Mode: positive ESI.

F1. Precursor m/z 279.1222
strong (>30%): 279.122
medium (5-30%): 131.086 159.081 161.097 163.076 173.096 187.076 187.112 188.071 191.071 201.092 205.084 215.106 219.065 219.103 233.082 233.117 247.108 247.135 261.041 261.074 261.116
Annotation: Ion formula C15H19O5+; adduct and structure open. Confidence 1.00. Observed at 182 s.
Peak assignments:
- 131.086 = C10H11+
- 159.081 = C11H11O+
- 161.097 = C11H13O+
- 163.076 = C10H11O2+
- 173.096 = C12H13O+
- 187.076 = C12H11O2+ (loss of C3H8O3)
- 187.112 = C13H15O+ (loss of C2H4O4)
- 191.071 = C11H11O3+ (loss of C4H8O2)
- 201.092 = C13H13O2+ (loss of C2H6O3)
- 219.065 = C12H11O4+ (loss of C3H8O)
- 219.103 = C13H15O3+ (loss of C2H4O2)
- 233.082 = C13H13O4+ (loss of C2H6O)
- 279.122 = C15H19O5+ (precursor)

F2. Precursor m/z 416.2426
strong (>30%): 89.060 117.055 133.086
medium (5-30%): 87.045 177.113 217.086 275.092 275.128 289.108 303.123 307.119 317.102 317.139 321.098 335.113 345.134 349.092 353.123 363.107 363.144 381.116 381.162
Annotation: Ranked ion formulas (unconfirmed): C24H34NO5+ (55% of fragment height). Small ions: 117.055 C5H9O3+, 89.060 C4H9O2+, 87.045 C4H7O2+. Observed at 195 s.

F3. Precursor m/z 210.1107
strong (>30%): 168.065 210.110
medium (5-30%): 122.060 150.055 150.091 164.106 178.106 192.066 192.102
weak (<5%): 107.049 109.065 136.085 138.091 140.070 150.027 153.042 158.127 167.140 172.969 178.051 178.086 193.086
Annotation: Ion formula C9H17NNaO3+; adduct and structure open. This ion alone may not settle the call. Observed at 191 s.

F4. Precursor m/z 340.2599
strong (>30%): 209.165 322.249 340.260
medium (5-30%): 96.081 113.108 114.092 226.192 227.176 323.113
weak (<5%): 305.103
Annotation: [M+H]+ of C18H33N3O3; best candidate, uncertain: O=C1CCCCCNC(=O)CCCCCNC(=O)CCCCCN1. Class: Lactams. Confidence 0.68. Observed at 183 s.
Structure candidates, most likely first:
- O=C1CCCCCNC(=O)CCCCCNC(=O)CCCCCN1 as [M+H]+, p=0.68
- 6-[6-(6-aminohexanoylamino)hexanoylamino]hexanoic acid, NCCCCCC(=O)NCCCCCC(=O)NCCCCCC(=O)O as [M+H-H2O]+, p=0.03
- other, p=0.29
Peak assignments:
- 96.081 = C6H10N+
- 113.108 = C6H13N2+
- 114.092 = C6H12NO+
- 209.165 = C12H21N2O+
- 226.192 = C12H24N3O+
- 227.176 = C12H23N2O2+
- 322.249 = C18H32N3O2+ (loss of H2O)
- 340.260 = C18H34N3O3+ (precursor)

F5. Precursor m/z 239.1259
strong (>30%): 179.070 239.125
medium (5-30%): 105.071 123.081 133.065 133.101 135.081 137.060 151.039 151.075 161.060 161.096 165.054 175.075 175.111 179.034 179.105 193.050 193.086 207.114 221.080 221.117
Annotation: Best ion formula, uncertain: C11H20NaO4+. This spectrum alone may not be enough to confirm it. Observed at 191 s.

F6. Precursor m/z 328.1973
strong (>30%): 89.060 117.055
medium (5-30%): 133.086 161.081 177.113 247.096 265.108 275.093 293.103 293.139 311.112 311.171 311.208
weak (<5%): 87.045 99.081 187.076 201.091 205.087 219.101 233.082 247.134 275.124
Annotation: [M+NH4]+ of C13H26O8; a weak lead is COC(=O)COCCOCCOCCOCCOCCO or something close to it. Confidence 0.52. Observed at 183 s.
Structure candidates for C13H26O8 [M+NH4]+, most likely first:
- COC(=O)COCCOCCOCCOCCOCCO, p=0.24
- other, p=0.76
Peak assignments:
- 89.060 = C4H9O2+
- 117.055 = C5H9O3+
- 133.086 = C6H13O3+
- 161.081 = C7H13O4+
- 177.113 = C8H17O4+
- 311.171 = C13H27O8+ (loss of NH3)

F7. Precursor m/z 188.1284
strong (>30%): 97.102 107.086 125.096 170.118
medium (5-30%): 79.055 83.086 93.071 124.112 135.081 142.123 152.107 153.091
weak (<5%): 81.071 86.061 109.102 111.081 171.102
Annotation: [M+H]+ of C9H17NO3; best candidate, uncertain: 9-amino-9-oxononanoic acid, NC(=O)CCCCCCCC(=O)O. Class: Fatty Acyls. Confidence 0.53. Observed at 191 s.
Structure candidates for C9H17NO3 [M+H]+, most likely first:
- 9-amino-9-oxononanoic acid, NC(=O)CCCCCCCC(=O)O, p=0.53
- 8-amino-7-oxononanoic acid, CC(N)C(=O)CCCCCC(=O)O, p=0.07
- 8-amino-2-methyl-8-oxooctanoic acid, CC(CCCCCC(N)=O)C(=O)O, p=0.05
- other, p=0.35
Peak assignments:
- 79.055 = C6H7+
- 83.086 = C6H11+
- 93.071 = C7H9+ (loss of C2H9NO3)
- 97.102 = C7H13+ (loss of C2H5NO3)
- 107.086 = C8H11+ (loss of CH7NO3)
- 124.112 = C8H14N+ (loss of CH2O2 + H2O)
- 125.096 = C8H13O+ (loss of CH5NO2)
- 135.081 = C9H11O+ (loss of 2 H2O + NH3)
- 142.123 = C8H16NO+ (loss of CH2O2)
- 152.107 = C9H14NO+ (loss of 2 H2O)
- 153.091 = C9H13O2+ (loss of H2O + NH3)
- 170.118 = C9H16NO2+ (loss of H2O)
- 171.102 = C9H15O3+ (loss of NH3)

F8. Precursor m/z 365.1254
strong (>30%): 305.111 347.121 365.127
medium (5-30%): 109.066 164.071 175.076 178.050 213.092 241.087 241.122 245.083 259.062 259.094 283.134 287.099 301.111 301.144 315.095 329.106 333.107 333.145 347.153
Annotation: Best ion formula, uncertain: C19H17N4O4+. Confidence 0.58. Observed at 198 s.
Structure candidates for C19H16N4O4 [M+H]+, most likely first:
- O=C(O)CCc1[nH]nc(-c2ccc(O)cc2O)c1-c1nc2ccccc2[nH]1, p=0.38
- Cc1cc(Nc2ccccc2C(=O)O)nc(Nc2ccccc2C(=O)O)n1, p=0.03
- other, p=0.59
Peak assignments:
- 109.066 = C7H9O+
- 164.071 = C9H10NO2+
- 175.076 = C11H11O2+
- 178.050 = C9H8NO3+
- 213.092 = C14H13O2+
- 241.087 = C15H13O3+
- 283.134 = C16H17N3O2+•
- 301.111 = C18H13N4O+ (loss of CH2O2 + H2O)
- 329.106 = C19H13N4O2+ (loss of 2 H2O)
- 365.127 = C19H17N4O4+ (precursor)

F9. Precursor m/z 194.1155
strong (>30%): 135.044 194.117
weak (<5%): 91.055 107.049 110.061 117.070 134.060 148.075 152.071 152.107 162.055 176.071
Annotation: Ion formula C9H17NNaO2+; adduct and structure open. This ion alone may not settle the call. Observed at 194 s.

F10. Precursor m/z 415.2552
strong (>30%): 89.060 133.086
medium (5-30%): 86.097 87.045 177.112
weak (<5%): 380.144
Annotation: Likely Nonaethylene glycol, OCCOCCOCCOCCOCCOCCOCCOCCOCCO (C18H38O10, [M+H]+). Class: Organooxygen compounds. Confidence 0.88. Observed at 182 s.
Structure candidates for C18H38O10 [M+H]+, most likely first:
- Nonaethylene glycol, OCCOCCOCCOCCOCCOCCOCCOCCOCCO, p=0.88
- other, p=0.12
Peak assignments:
- 87.045 = C4H7O2+
- 89.060 = C4H9O2+ (*CCOCCO)
- 133.086 = C6H13O3+ (*CCOCCOCCO)

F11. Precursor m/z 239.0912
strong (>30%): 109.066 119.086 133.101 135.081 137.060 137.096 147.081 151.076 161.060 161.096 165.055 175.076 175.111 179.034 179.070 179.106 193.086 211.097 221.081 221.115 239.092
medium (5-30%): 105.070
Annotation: Likely formula C12H14O5 ([M+H]+, ion C12H15O5+). Confidence 0.77. Observed at 183 s.
Structure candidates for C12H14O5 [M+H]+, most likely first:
- 3,4-dimethyl-5-carboxyethyl-2-furanacrylic acid, Cc1c(C=CC(=O)O)oc(CCC(=O)O)c1C, p=0.05
- CC1=CC(=O)C(CC(=O)O)(CC(=O)O)C(C)=C1, p=0.04
- 3-(4-methoxyphenyl)pentanedioic acid, COc1ccc(C(CC(=O)O)CC(=O)O)cc1, p=0.04
- other, p=0.87
Peak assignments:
- 105.070 = C8H9+
- 109.066 = C7H9O+
- 119.086 = C9H11+
- 133.101 = C10H13+
- 135.081 = C9H11O+
- 137.060 = C8H9O2+
- 137.096 = C9H13O+
- 147.081 = C10H11O+ (loss of C2H4O4)
- 151.076 = C9H11O2+ (loss of C3H4O3)
- 161.060 = C10H9O2+ (loss of C2H6O3)
- 161.096 = C11H13O+ (loss of CH2O4)
- 165.055 = C9H9O3+ (loss of C3H6O2)
- 175.076 = C11H11O2+ (loss of CH2O2 + H2O)
- 179.034 = C9H7O4+ (loss of C3H8O)
- 193.086 = C11H13O3+ (loss of CH2O2)
- 211.097 = C11H15O4+ (loss of CO)
- 221.081 = C12H13O4+ (loss of H2O)
- 239.092 = C12H15O5+ (precursor)

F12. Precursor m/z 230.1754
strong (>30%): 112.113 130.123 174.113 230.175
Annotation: Likely Icaridin, CCC(C)OC(=O)N1CCCCC1CCO (C12H23NO3, [M+H]+). Class: Piperidines. Confidence 0.81. Observed at 188 s.
Structure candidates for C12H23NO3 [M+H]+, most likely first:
- Icaridin, CCC(C)OC(=O)N1CCCCC1CCO, p=0.81
- other, p=0.19
Peak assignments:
- 112.113 = C7H14N+
- 130.123 = C7H16NO+ (*N1CCCCC1CCO)
- 174.113 = C8H16NO3+ (*OC(=O)N1CCCCC1CCO)
- 230.175 = C12H24NO3+ (precursor)

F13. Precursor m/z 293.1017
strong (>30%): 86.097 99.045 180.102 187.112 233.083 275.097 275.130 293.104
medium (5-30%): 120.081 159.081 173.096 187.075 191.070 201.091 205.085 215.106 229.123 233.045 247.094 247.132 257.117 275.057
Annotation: Small ions: 120.081 C8H10N+, 99.045 C5H7O2+, 86.097 C5H12N+. Observed at 197 s.

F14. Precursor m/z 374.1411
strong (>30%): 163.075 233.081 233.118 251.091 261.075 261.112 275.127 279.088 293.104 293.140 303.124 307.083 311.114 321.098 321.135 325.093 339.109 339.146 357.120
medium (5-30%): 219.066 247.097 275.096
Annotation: Best ion formula, uncertain: C14H25NNaO9+. This ion alone may not settle the call. Observed at 193 s.

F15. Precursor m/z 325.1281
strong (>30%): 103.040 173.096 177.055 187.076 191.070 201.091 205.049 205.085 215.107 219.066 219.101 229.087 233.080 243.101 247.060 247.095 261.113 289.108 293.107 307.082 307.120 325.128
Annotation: Likely formula C16H20O7 ([M+H]+, ion C16H21O7+). Confidence 0.87. Observed at 192 s.
Peak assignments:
- 103.040 = C4H7O3+
- 173.096 = C12H13O+
- 177.055 = C10H9O3+
- 187.076 = C12H11O2+
- 201.091 = C13H13O2+
- 205.049 = C11H9O4+
- 215.107 = C14H15O2+
- 219.066 = C12H11O4+
- 229.087 = C14H13O3+ (loss of C2H8O4)
- 243.101 = C15H15O3+ (loss of CH6O4)
- 261.113 = C15H17O4+ (loss of CH2O2 + H2O)
- 289.108 = C16H17O5+ (loss of 2 H2O)
- 307.120 = C16H19O6+ (loss of H2O)
- 325.128 = C16H21O7+ (precursor)

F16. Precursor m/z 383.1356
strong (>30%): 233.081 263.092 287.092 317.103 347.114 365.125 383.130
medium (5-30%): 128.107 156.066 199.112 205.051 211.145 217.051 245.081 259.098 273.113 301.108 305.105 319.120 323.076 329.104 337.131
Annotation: Ranked ion formulas (unconfirmed): C19H19N4O5+ (92% of fragment height). The first would be C19H18N4O5 as [M+H]+. Assuming C19H19N4O5+: assigned ions: 365.125 C19H17N4O4+, 347.114 C19H15N4O3+, 337.131 C18H17N4O3+, 329.104 C19H13N4O2+, 319.120 C18H15N4O2+, 317.103 C18H13N4O2+, 305.105 C17H13N4O2+, 301.108 C17H17O5+, 263.092 C14H15O5+, 245.081 C14H13O4+, 233.081 C13H13O4+, 205.051 C11H9O4+, 199.112 C14H15O+, 156.066 C7H10NO3+. Precursor loses CH2O2 to 337.131, 3 H2O to 329.104, CH2O2 + H2O to 319.120. Observed at 193 s.

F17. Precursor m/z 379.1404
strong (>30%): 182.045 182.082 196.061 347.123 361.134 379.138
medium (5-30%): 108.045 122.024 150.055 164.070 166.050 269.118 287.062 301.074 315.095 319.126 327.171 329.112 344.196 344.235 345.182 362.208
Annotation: Probably not a sample metabolite as such: calcium adduct ion, CaC15H30NO5Cl+. Confidence 0.61. Observed at 199 s.

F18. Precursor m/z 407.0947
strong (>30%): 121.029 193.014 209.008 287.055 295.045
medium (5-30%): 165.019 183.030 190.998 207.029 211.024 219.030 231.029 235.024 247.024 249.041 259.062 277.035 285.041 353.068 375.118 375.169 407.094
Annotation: Likely metal adduct ion. Confidence 0.67. Observed at 187 s.

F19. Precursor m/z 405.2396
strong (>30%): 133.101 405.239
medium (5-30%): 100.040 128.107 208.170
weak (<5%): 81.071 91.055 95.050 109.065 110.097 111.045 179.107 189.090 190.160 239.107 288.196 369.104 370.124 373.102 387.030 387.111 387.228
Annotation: Best ion formula, uncertain: C22H33N2O5+. Confidence 0.65. Observed at 182 s.
Peak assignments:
- 81.071 = C6H9+
- 91.055 = C7H7+
- 95.050 = C6H7O+
- 100.040 = C4H6NO2+
- 109.065 = C7H9O+
- 110.097 = C7H12N+
- 111.045 = C6H7O2+
- 128.107 = C7H14NO+
- 133.101 = C10H13+
- 179.107 = C11H15O2+
- 190.160 = C13H20N+
- 208.170 = C13H22NO+
- 288.196 = C18H26NO2+
- 387.228 = C22H31N2O4+ (loss of H2O)
- 405.239 = C22H33N2O5+ (precursor)

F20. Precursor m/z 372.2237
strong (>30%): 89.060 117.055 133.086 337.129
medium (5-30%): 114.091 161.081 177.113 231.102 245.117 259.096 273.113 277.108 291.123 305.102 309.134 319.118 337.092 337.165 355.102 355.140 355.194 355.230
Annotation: [M+NH4]+ of C15H30O9; a weak lead is COC(=O)COCCOCCOCCOCCOCCOCCO or something close to it. Confidence 0.51. Observed at 190 s.
Structure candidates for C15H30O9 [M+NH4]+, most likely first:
- COC(=O)COCCOCCOCCOCCOCCOCCO, p=0.16
- O=C(O)CCOCCOCCOCCOCCOCCOCCO, p=0.04
- other, p=0.80
Peak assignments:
- 89.060 = C4H9O2+
- 117.055 = C5H9O3+
- 133.086 = C6H13O3+
- 161.081 = C7H13O4+
- 177.113 = C8H17O4+

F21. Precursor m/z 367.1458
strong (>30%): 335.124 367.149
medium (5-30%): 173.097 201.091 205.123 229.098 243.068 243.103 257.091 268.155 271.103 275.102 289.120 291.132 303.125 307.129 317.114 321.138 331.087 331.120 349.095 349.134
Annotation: Likely metal adduct ion. Confidence 0.53. Observed at 183 s.

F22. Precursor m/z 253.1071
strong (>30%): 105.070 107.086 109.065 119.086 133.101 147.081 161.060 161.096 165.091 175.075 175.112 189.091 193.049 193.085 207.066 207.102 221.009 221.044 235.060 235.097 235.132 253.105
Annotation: Precursor loses H2O to 235.097, CH2O2 to 207.102, C2H4O2 to 193.085, CH2O2 + H2O to 189.091. Small ions: 133.101 C10H13+, 119.086 C9H11+, 109.065 C7H9O+, 107.086 C8H11+, 105.070 C8H9+. Observed at 195 s.

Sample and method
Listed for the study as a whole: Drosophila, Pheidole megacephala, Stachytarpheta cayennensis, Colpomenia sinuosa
Mass spectrometer: Q Exactive
This injection: material: seawater dissolved organic matter; extract: methanol (100%); method: C18 reverse phase, positive mode, Q Exactive; latitude and longitude as deposited: 21.62 N, 158.02 W
Title: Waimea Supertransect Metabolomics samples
